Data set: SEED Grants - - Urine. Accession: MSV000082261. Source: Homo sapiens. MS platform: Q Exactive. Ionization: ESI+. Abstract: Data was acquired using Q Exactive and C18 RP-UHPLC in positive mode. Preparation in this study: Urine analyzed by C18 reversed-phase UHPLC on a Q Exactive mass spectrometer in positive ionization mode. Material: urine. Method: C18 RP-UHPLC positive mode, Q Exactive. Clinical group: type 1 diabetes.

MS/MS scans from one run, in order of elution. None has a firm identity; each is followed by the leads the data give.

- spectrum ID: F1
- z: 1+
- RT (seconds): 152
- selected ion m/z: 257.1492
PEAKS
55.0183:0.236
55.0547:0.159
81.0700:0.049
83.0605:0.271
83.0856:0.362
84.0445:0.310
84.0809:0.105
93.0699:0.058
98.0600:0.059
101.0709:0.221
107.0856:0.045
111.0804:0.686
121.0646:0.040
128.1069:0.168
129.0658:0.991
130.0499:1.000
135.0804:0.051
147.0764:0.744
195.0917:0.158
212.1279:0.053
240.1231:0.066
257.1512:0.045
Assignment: Likely formula C12H20N2O4 ([M+H]+, ion C12H21N2O4+). Likely class: Carboxylic acids and derivatives. (p = 0.73).
Possible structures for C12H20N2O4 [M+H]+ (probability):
- N(2)-[(2E)-3-methylhex-2-enoyl]-glutamine, CCCC(C)=CC(=O)NC(CCC(N)=O)C(=O)O: 17%
- 5-amino-2-(hept-2-enoylamino)-5-oxopentanoic acid, CCCCC=CC(=O)NC(CCC(N)=O)C(=O)O (in silico): 6%
- none of these: 77%
Peak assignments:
- 257.1512 = C12H21N2O4+ precursor
- 240.1231 = C12H18NO4+ (loss of NH3)
- 212.1279 = C11H18NO3+ (loss of CH3NO)
- 147.0764 = C5H11N2O3+
- 135.0804 = C9H11O+
- 130.0499 = C5H8NO3+
- 129.0658 = C5H9N2O2+
- 128.1069 = C7H14NO+
- 121.0646 = C8H9O+
- 111.0804 = C7H11O+
- 107.0856 = C8H11+
- 101.0709 = C4H9N2O+
- 98.0600 = C5H8NO+
- 93.0699 = C7H9+
- 84.0809 = C5H10N+
- 84.0445 = C4H6NO+
- 83.0856 = C6H11+
- 83.0605 = C4H7N2+
- 81.0700 = C6H9+
- 55.0547 = C4H7+
- 55.0183 = C3H3O+

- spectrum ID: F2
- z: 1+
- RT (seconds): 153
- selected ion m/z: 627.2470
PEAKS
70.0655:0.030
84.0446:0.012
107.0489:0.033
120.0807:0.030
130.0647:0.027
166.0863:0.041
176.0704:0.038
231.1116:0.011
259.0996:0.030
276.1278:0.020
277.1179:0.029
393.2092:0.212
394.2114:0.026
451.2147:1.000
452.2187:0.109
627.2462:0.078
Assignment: Likely formula C24H44O17 ([M+Na]+, ion C24H44NaO17+). Likely class: Organooxygen compounds. Another ion of the same compound would help confirm this. (p = 0.89).
Peak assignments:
- 627.2462 = C24H44NaO17+ precursor
- 451.2147 = C18H36NaO11+
- 393.2092 = C16H34NaO9+

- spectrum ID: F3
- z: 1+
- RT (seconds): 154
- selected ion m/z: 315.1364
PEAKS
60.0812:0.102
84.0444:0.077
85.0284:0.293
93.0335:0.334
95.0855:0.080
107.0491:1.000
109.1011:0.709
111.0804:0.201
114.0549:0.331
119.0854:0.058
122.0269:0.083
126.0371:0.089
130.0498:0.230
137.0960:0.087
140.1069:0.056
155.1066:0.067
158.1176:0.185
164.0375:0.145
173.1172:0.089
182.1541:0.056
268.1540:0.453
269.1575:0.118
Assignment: Fragments with one fitting formula: 173.1172 C9H17O3+, 158.1176 C8H16NO2+, 155.1066 C9H15O2+, 140.1069 C8H14NO+, 137.0960 C9H13O+, 130.0498 C5H8NO3+, 119.0854 C9H11+, 114.0549 C5H8NO2+, 111.0804 C7H11O+, 109.1011 C8H13+, 107.0491 C7H7O+, 95.0855 C7H11+, 93.0335 C6H5O+, 85.0284 C4H5O2+, 84.0444 C4H6NO+, 60.0812 C3H10N+. Possible markers: 85.0284 (the acylcarnitine marker). Ranked ion formulas (unconfirmed): C14H23N2O4S+ 0.17. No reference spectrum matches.

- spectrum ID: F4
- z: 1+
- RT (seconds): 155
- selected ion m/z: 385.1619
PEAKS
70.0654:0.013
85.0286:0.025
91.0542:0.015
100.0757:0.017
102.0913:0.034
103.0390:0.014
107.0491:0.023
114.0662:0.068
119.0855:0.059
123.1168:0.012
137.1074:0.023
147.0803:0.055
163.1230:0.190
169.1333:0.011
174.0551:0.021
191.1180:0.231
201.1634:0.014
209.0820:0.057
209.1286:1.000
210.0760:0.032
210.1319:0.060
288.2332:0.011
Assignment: Fragments with one fitting formula: 163.1230 C10H15N2+, 119.0855 C9H11+, 114.0662 C4H8N3O+. Ranked ion formulas (unconfirmed): C18H21N6O4+ 0.45. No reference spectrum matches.

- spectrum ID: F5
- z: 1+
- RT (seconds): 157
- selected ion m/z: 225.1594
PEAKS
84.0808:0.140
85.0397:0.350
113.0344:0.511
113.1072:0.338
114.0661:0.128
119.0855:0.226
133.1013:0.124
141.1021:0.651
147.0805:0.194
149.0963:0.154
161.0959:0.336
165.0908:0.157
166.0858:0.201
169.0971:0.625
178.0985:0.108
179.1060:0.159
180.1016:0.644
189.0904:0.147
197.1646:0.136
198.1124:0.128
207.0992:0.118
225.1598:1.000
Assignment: Likely formula C12H20N2O2 ([M+H]+, ion C12H21N2O2+). (p = 0.84).
Peak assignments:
- 225.1598 = C12H21N2O2+ precursor
- 197.1646 = C11H21N2O+ (loss of CO)
- 180.1016 = C10H14NO2+ (loss of C2H7N)
- 179.1060 = C11H15O2+ (loss of CH6N2)
- 178.0985 = C11H14O2+•
- 169.0971 = C8H13N2O2+ (loss of C4H8)
- 166.0858 = C9H12NO2+ (loss of C3H9N)
- 165.0908 = C10H13O2+ (loss of C2H8N2)
- 161.0959 = C11H13O+ (loss of CH8N2O)
- 149.0963 = C10H13O+ (loss of C2H8N2O)
- 147.0805 = C10H11O+ (loss of C2H10N2O)
- 141.1021 = C7H13N2O+ (loss of C5H8O)
- 133.1013 = C10H13+ (loss of C2H8N2O2)
- 119.0855 = C9H11+
- 113.1072 = C6H13N2+
- 113.0344 = C4H5N2O2+
- 85.0397 = C3H5N2O+
- 84.0808 = C5H10N+

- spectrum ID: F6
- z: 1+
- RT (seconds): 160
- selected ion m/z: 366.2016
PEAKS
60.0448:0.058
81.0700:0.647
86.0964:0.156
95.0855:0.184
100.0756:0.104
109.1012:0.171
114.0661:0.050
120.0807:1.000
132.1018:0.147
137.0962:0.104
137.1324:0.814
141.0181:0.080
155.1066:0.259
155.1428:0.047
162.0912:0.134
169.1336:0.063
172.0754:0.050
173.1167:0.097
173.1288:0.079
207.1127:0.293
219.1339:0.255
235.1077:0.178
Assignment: Likely formula C18H27N3O5 ([M+H]+, ion C18H28N3O5+). This scan alone may not settle the call. (p = 0.75).
Possible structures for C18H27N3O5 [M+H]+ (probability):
- Leu-Ser-Phe, CC(C)CC(N)C(=O)NC(CO)C(=O)NC(Cc1ccccc1)C(=O)O: 23%
- Ile-Ser-Phe, CCC(C)C(N)C(=O)NC(CO)C(=O)NC(Cc1ccccc1)C(=O)O: 7%
- none of these: 70%
Peak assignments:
- 235.1077 = C12H15N2O3+
- 219.1339 = C9H19N2O4+
- 207.1127 = C11H15N2O2+
- 173.1288 = C8H17N2O2+
- 173.1167 = C9H17O3+
- 172.0754 = C11H10NO+
- 169.1336 = C9H17N2O+
- 162.0912 = C10H12NO+
- 155.1428 = C10H19O+
- 155.1066 = C9H15O2+
- 141.0181 = C6H5O4+
- 137.1324 = C10H17+
- 137.0962 = C9H13O+
- 132.1018 = C6H14NO2+
- 120.0807 = C8H10N+
- 114.0661 = C4H8N3O+
- 109.1012 = C8H13+
- 100.0756 = C5H10NO+
- 95.0855 = C7H11+
- 86.0964 = C5H12N+
- 81.0700 = C6H9+
- 60.0448 = C2H6NO+

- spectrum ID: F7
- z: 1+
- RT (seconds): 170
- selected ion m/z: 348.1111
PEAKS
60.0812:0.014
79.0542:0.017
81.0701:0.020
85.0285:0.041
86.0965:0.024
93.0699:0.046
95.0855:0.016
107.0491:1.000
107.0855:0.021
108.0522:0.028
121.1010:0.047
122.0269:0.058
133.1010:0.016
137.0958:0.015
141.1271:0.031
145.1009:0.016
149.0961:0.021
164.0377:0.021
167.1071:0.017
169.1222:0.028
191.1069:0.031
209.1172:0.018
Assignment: Ranked ion formulas (unconfirmed): C14H22NO7S+ 0.82. Assuming C14H22NO7S+: fragments: 122.0269 C3H8NO2S+, 121.1010 C9H13+, 107.0491 C7H7O+, 93.0699 C7H9+, 85.0285 C4H5O2+. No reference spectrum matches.

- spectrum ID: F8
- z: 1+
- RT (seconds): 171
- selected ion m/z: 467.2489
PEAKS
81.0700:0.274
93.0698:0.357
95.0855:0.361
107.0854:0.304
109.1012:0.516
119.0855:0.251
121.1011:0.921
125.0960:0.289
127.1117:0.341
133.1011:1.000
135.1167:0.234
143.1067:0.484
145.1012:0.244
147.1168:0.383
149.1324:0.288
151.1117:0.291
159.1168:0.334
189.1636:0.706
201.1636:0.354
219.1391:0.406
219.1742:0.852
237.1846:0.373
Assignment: Ranked ion formulas (unconfirmed): C21H39O11+ 0.86. Top candidate: [M+H]+ of C21H38O11. Assuming C21H39O11+: peaks explained: 237.1846 C15H25O2+, 219.1742 C15H23O+, 201.1636 C15H21+, 189.1636 C14H21+, 159.1168 C12H15+, 151.1117 C10H15O+, 149.1324 C11H17+, 147.1168 C11H15+, 145.1012 C11H13+, 143.1067 C8H15O2+, 135.1167 C10H15+, 133.1011 C10H13+, 127.1117 C8H15O+, 125.0960 C8H13O+, 121.1011 C9H13+, 119.0855 C9H11+, 109.1012 C8H13+, 107.0854 C8H11+, 95.0855 C7H11+, 93.0698 C7H9+, 81.0700 C6H9+. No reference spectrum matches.

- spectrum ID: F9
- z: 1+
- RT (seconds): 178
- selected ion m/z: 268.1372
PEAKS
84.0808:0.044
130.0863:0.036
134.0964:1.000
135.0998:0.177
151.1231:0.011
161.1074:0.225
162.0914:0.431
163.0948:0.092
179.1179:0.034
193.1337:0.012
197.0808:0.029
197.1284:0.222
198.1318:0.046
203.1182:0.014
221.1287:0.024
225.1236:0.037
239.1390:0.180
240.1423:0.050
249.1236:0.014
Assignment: Fragments with one fitting formula: 134.0964 C9H12N+. No formula scored well. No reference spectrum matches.

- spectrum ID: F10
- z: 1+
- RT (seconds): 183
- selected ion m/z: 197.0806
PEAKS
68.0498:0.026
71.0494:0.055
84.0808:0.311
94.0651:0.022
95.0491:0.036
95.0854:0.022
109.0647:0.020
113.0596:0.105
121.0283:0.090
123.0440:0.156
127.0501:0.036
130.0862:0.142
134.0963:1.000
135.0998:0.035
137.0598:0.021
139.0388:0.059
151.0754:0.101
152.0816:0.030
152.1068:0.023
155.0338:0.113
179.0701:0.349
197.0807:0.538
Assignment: Losses from the precursor: H2O to 179.0701, C3H6 to 155.0338, CH2O2 to 151.0754. Fragments with one fitting formula: 155.0338 C7H7O4+, 139.0388 C7H7O3+, 134.0963 C9H12N+, 123.0440 C7H7O2+, 113.0596 C6H9O2+, 71.0494 C4H7O+. No formula scored well. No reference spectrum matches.

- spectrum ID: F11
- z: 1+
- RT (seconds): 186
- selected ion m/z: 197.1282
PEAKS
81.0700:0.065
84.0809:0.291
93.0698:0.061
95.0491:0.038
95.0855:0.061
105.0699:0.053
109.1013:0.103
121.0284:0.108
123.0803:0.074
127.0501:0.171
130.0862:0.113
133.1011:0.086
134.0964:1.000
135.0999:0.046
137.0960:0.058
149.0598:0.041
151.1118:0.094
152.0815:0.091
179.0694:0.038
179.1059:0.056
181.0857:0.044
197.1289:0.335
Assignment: Likely formula C10H16N2O2 ([M+H]+, ion C10H17N2O2+). This scan alone may not settle the call. (p = 0.88).
Possible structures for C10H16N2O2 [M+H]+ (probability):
- alpha-Amino-1H-pyrrole-1-hexanoic acid, NC(CCCCn1cccc1)C(=O)O: 31%
- Amyclenomycin, NC1C=CC(CCC(N)C(=O)O)C=C1: 10%
- none of these: 59%
Peak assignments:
- 197.1289 = C10H17N2O2+ precursor
- 137.0960 = C9H13O+ (loss of CH4N2O)
- 134.0964 = C9H12N+ (loss of CH5NO2)
- 130.0862 = C6H12NO2+ (loss of C4H5N)
- 127.0501 = C5H7N2O2+ (loss of C5H10)
- 123.0803 = C8H11O+ (loss of C2H6N2O)
- 109.1013 = C8H13+ (loss of C2H4N2O2)
- 105.0699 = C8H9+ (loss of C2H8N2O2)
- 95.0855 = C7H11+
- 93.0698 = C7H9+
- 84.0809 = C5H10N+
- 81.0700 = C6H9+

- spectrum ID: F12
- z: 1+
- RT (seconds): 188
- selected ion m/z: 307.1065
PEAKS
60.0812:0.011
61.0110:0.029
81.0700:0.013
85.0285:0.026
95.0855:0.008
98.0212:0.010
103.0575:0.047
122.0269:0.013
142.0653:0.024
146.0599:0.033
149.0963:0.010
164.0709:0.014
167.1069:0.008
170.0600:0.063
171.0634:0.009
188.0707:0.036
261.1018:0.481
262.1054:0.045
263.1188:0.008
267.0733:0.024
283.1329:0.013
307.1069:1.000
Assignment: Likely formula C18H14N2O3 ([M+H]+, ion C18H15N2O3+). (p = 0.87).
Peak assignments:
- 307.1069 = C18H15N2O3+ precursor
- 261.1018 = C17H13N2O+ (loss of CH2O2)
- 188.0707 = C11H10NO2+
- 170.0600 = C11H8NO+
- 146.0599 = C9H8NO+
- 142.0653 = C10H8N+
- 85.0285 = C4H5O2+

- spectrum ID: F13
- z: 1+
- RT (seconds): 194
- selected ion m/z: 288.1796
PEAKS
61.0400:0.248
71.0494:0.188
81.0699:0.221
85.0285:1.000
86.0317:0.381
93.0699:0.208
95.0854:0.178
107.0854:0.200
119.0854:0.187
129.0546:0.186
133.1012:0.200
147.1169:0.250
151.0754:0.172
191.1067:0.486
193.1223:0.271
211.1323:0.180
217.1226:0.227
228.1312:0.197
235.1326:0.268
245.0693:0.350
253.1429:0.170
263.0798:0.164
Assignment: Losses from the precursor: H2O + NH3 to 253.1429. Fragments with one fitting formula: 147.1169 C11H15+, 133.1012 C10H13+, 129.0546 C6H9O3+, 119.0854 C9H11+, 107.0854 C8H11+, 95.0854 C7H11+, 93.0699 C7H9+, 85.0285 C4H5O2+, 81.0699 C6H9+, 71.0494 C4H7O+. No formula scored well. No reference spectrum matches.

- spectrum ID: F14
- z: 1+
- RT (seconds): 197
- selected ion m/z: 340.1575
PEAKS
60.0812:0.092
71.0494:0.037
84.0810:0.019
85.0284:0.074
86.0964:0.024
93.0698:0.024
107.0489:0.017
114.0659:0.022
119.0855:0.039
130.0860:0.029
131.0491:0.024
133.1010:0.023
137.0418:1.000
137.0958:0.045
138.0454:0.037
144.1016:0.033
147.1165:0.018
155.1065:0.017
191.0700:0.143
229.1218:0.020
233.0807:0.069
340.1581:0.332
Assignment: Likely formula C17H26NO4S ([M]+, ion C17H26NO4S+). (p = 0.75).
Possible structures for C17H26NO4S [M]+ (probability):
- CSC(CC(=O)OC(CC(=O)O)C[N+](C)(C)C)c1ccccc1 (in silico): 16%
- none of these: 84%
Peak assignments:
- 340.1581 = C17H26NO4S+ precursor
- 233.0807 = C13H13O4+
- 191.0700 = C11H11O3+
- 137.0958 = C9H13O+
- 137.0418 = C8H9S+
- 85.0284 = C4H5O2+
- 60.0812 = C3H10N+

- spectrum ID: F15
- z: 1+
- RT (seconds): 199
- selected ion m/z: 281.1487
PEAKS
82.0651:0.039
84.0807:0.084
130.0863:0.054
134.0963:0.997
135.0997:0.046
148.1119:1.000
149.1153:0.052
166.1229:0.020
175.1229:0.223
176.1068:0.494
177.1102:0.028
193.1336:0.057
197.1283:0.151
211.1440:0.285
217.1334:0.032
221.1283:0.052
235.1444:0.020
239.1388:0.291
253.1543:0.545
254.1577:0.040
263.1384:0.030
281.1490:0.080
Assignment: Likely formula C14H20N2O4 ([M+H]+, ion C14H21N2O4+). Likely class: Carboxylic acids and derivatives. (p = 0.71).
Possible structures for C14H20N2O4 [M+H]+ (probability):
- CC(=O)NC(CCCCn1c(C)ccc1C=O)C(=O)O (in silico): 14%
- CC(=O)NC1C=CC(CCC(NC(C)=O)C(=O)O)C=C1: 9%
- CC(=O)NC(CCCCn1cccc1C(C)=O)C(=O)O (in silico): 4%
- none of these: 73%
Peak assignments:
- 281.1490 = C14H21N2O4+ precursor
- 253.1543 = C13H21N2O3+ (loss of CO)
- 239.1388 = C12H19N2O3+ (loss of C2H2O)
- 221.1283 = C12H17N2O2+ (loss of C2H4O2)
- 211.1440 = C11H19N2O2+ (loss of C3H2O2)
- 197.1283 = C10H17N2O2+ (loss of C4H4O2)
- 193.1336 = C11H17N2O+ (loss of C3H4O3)
- 176.1068 = C11H14NO+
- 175.1229 = C11H15N2+
- 148.1119 = C10H14N+
- 134.0963 = C9H12N+
- 130.0863 = C6H12NO2+
- 84.0807 = C5H10N+

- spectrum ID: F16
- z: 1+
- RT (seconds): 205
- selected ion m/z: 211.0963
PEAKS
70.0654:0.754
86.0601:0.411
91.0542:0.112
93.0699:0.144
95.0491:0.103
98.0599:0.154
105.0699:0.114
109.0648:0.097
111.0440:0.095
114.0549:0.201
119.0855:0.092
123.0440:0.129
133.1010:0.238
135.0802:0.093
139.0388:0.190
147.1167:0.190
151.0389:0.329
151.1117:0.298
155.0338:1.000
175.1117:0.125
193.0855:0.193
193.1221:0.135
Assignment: Losses from the precursor: H2O to 193.0855, C4H8 to 155.0338. Fragments with one fitting formula: 155.0338 C7H7O4+, 151.1117 C10H15O+, 139.0388 C7H7O3+, 135.0802 C9H11O+, 133.1010 C10H13+, 123.0440 C7H7O2+, 119.0855 C9H11+, 111.0440 C6H7O2+, 109.0648 C7H9O+, 105.0699 C8H9+, 95.0491 C6H7O+, 93.0699 C7H9+, 91.0542 C7H7+, 86.0601 C4H8NO+, 70.0654 C4H8N+. Possible markers: 70.0654 (proline immonium). No formula scored well. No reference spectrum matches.

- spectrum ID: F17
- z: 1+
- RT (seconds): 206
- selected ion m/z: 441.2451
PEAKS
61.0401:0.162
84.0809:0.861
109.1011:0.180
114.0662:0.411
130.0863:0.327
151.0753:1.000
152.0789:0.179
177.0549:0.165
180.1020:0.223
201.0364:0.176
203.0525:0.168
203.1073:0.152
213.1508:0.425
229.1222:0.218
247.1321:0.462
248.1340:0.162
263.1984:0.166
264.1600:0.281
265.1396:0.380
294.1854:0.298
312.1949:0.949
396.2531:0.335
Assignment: Fragments with one fitting formula: 130.0863 C6H12NO2+, 114.0662 C4H8N3O+, 109.1011 C8H13+, 84.0809 C5H10N+. Possible markers: 84.0809 (lysine or pipecolate immonium). Ranked ion formulas (unconfirmed): C19H33N6O6+ 0.20. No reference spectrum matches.

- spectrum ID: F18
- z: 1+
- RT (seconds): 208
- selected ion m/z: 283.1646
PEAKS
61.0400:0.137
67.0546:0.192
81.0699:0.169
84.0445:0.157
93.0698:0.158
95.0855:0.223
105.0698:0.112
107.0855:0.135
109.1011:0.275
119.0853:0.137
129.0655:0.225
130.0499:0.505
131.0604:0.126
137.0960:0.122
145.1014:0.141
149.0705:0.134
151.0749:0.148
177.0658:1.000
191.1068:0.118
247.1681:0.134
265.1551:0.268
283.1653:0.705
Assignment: Likely formula C14H22N2O4 ([M+H]+, ion C14H23N2O4+). (p = 0.79).
Peak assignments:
- 283.1653 = C14H23N2O4+ precursor
- 265.1551 = C14H21N2O3+ (loss of H2O)
- 191.1068 = C12H15O2+ (loss of C2H8N2O2)
- 151.0749 = C9H11O2+
- 149.0705 = C8H9N2O+
- 145.1014 = C11H13+
- 137.0960 = C9H13O+
- 131.0604 = C8H7N2+
- 130.0499 = C5H8NO3+
- 129.0655 = C5H9N2O2+
- 119.0853 = C9H11+
- 109.1011 = C8H13+
- 107.0855 = C8H11+
- 105.0698 = C8H9+
- 95.0855 = C7H11+
- 93.0698 = C7H9+
- 84.0445 = C4H6NO+
- 81.0699 = C6H9+
- 67.0546 = C5H7+

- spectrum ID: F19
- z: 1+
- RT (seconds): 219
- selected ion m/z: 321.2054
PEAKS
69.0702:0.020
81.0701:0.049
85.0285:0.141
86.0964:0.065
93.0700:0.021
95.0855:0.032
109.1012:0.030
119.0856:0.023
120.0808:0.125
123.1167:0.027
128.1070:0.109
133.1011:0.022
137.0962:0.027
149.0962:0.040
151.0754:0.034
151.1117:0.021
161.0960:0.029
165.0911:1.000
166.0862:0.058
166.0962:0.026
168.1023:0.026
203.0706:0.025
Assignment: Fragments with one fitting formula: 128.1070 C7H14NO+, 120.0808 C8H10N+, 86.0964 C5H12N+, 85.0285 C4H5O2+. No formula scored well. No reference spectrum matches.

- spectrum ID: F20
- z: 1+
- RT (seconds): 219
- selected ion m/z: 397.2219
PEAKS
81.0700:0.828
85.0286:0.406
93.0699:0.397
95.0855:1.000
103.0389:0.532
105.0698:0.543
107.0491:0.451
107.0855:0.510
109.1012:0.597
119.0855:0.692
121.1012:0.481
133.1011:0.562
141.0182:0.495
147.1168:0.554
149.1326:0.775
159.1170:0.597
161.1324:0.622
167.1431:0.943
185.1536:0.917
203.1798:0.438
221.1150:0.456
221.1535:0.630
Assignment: Ion formula probably C21H33O7+. (p = 0.61).
Peak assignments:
- 221.1535 = C14H21O2+
- 203.1798 = C15H23+
- 185.1536 = C11H21O2+
- 167.1431 = C11H19O+
- 161.1324 = C12H17+
- 159.1170 = C12H15+
- 149.1326 = C11H17+
- 147.1168 = C11H15+
- 141.0182 = C6H5O4+
- 133.1011 = C10H13+
- 121.1012 = C9H13+
- 119.0855 = C9H11+
- 109.1012 = C8H13+
- 107.0855 = C8H11+
- 107.0491 = C7H7O+
- 105.0698 = C8H9+
- 103.0389 = C4H7O3+
- 95.0855 = C7H11+
- 93.0699 = C7H9+
- 85.0286 = C4H5O2+
- 81.0700 = C6H9+

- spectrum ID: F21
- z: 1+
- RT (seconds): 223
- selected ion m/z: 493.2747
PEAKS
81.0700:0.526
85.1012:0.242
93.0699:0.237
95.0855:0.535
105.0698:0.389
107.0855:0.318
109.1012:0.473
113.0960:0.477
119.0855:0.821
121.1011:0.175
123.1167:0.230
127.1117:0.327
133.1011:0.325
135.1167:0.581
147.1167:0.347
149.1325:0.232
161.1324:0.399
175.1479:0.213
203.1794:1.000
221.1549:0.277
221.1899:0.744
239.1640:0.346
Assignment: Ranked ion formulas (unconfirmed): C22H41N2O10+ 0.69. Assuming C22H41N2O10+: fragment formulas: 239.1640 C14H23O3+, 221.1899 C15H25O+, 203.1794 C15H23+, 175.1479 C13H19+, 161.1324 C12H17+, 149.1325 C11H17+, 147.1167 C11H15+, 135.1167 C10H15+, 133.1011 C10H13+, 127.1117 C8H15O+, 123.1167 C9H15+, 121.1011 C9H13+, 119.0855 C9H11+, 113.0960 C7H13O+, 109.1012 C8H13+, 107.0855 C8H11+, 105.0698 C8H9+, 95.0855 C7H11+, 93.0699 C7H9+, 85.1012 C6H13+, 81.0700 C6H9+. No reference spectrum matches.

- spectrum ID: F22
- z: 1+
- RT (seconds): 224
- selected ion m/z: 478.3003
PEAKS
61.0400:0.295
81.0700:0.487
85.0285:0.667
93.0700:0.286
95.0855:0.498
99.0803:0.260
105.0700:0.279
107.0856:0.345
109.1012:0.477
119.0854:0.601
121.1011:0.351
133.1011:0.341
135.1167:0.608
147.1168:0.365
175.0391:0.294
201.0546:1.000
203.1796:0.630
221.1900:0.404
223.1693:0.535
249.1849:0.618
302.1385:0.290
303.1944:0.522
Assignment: Fragments with one fitting formula: 147.1168 C11H15+, 135.1167 C10H15+, 133.1011 C10H13+, 121.1011 C9H13+, 119.0854 C9H11+, 109.1012 C8H13+, 107.0856 C8H11+, 105.0700 C8H9+, 99.0803 C6H11O+, 95.0855 C7H11+, 93.0700 C7H9+, 85.0285 C4H5O2+, 81.0700 C6H9+. No formula scored well. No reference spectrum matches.
